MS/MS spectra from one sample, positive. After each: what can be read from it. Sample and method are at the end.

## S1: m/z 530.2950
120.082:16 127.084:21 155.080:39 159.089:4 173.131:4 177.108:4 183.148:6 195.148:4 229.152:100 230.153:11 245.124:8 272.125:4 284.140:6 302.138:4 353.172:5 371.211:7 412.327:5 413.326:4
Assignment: Ion formula probably C27H40N5O6+. RT = 239 s.
Possible structures for C27H39N5O6 [M+H]+ (probability): CCC(C)C(NC(=O)C1CCCN1C(=O)C(Cc1ccccc1)NC(=O)C1CCCN1C(=O)CN)C(=O)O: 0.23; something else: 0.77
Annotated peaks: 173.131: C13H17+; 183.148: C10H19N2O+; 245.124: C9H17N4O4+; 302.138: C17H20NO4+; 371.211: C25H27N2O+

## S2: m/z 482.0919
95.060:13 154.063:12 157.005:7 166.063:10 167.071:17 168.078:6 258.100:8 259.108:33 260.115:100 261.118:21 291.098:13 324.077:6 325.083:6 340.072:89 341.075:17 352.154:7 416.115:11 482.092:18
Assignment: Composition C22H20N5O4S2+; not identified further. RT = 239 s

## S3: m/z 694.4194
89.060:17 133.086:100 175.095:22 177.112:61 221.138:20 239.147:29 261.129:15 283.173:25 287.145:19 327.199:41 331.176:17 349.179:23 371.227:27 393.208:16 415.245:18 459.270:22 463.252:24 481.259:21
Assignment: Small ions: 89.060 C4H9O2+. Often a marker: 89.060 (polyethylene glycol unit); isomers are possible. No confident formula. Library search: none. RT = 240 s

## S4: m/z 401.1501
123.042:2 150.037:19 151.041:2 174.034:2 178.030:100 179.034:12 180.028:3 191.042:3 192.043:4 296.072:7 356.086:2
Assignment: Tentatively CC(=O)OC1C(=O)N(CCN(C)C)c2ccccc2SC1c1ccc(O)cc1 (C21H24N2O4S, [M+H]+). RT = 240 s.
Possible structures for C21H24N2O4S [M+H]+ (probability): CC(=O)OC1C(=O)N(CCN(C)C)c2ccccc2SC1c1ccc(O)cc1: 0.56; N-Desmethyl Diltiazem, CNCCN1C(=O)C(OC(C)=O)C(c2ccc(OC)cc2)Sc2ccccc21: 0.13; something else: 0.31
Annotated peaks: 150.037: C8H8NS+; 178.030: C9H8NOS+; 296.072: C17H14NO2S+

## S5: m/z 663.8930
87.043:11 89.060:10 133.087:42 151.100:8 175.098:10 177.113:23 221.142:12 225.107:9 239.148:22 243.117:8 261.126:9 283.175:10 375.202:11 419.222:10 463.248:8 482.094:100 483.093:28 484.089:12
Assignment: Small ions: 89.060 C4H9O2+, 87.043 C4H7O2+. No confident formula. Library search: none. RT = 242 s

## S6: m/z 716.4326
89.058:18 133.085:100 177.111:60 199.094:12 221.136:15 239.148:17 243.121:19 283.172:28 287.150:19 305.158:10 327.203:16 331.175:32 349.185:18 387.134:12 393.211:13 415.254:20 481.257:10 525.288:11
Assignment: Small ions: 89.058 C4H9O2+. Often a marker: 89.058 (polyethylene glycol unit); isomers are possible. Formula candidates: C40H62NO10+, score 0.16. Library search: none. RT = 244 s

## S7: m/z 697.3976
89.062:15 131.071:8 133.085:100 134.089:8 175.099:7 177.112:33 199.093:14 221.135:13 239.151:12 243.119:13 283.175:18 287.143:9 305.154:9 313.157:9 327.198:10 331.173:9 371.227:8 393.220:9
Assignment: Ion formula probably C33H61O15+. RT = 245 s.
Annotated peaks: 131.071: C6H11O3+; 133.085: C6H13O3+; 177.112: C8H17O4+; 283.175: C12H27O7+; 287.143: C21H19O+; 305.154: C21H21O2+; 313.157: C23H21O+; 327.198: C14H31O8+; 331.173: C16H27O7+; 371.227: C16H35O9+

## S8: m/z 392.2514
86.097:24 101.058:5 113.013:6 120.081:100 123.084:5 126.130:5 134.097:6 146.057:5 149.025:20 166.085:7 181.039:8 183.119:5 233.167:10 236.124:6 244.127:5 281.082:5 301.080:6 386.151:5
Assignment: Ion C21H34N3O4+, likely [M+H]+ of C21H33N3O4; structure open. RT = 247 s.
Possible structures for C21H33N3O4 [M+H]+ (probability): Phe-Ile-Ile, CCC(C)C(NC(=O)C(NC(=O)C(N)Cc1ccccc1)C(C)CC)C(=O)O: 0.15; Phe-Leu-Leu, CC(C)CC(NC(=O)C(CC(C)C)NC(=O)C(N)Cc1ccccc1)C(=O)O: 0.11; Leu-Phe-Leu, CC(C)CC(N)C(=O)NC(Cc1ccccc1)C(=O)NC(CC(C)C)C(=O)O: 0.11; Phe-Leu-Ile, CCC(C)C(NC(=O)C(CC(C)C)NC(=O)C(N)Cc1ccccc1)C(=O)O: 0.11; Ile-Phe-Leu, CCC(C)C(N)C(=O)NC(Cc1ccccc1)C(=O)NC(CC(C)C)C(=O)O: 0.06; something else: 0.46
Annotated peaks: 86.097: C5H12N+; 120.081: C8H10N+; 166.085: C9H12NO2+; 244.127: C10H18N3O4+

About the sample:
Organisms in the study include: Homo sapiens, Bacteria
MS platform: Orbitrap Fusion
Preparation in this study: Fecal samples; TMT MS3 quantitative proteomics on Orbitrap Fusion; metabolomics by LC-MS/MS on Bruker Maxis qTOF.
Project: UC Severity Multiomics MSV000082094
Tags: Ulcerative Colitis, Metaproteomics, Quantitative Proteomics
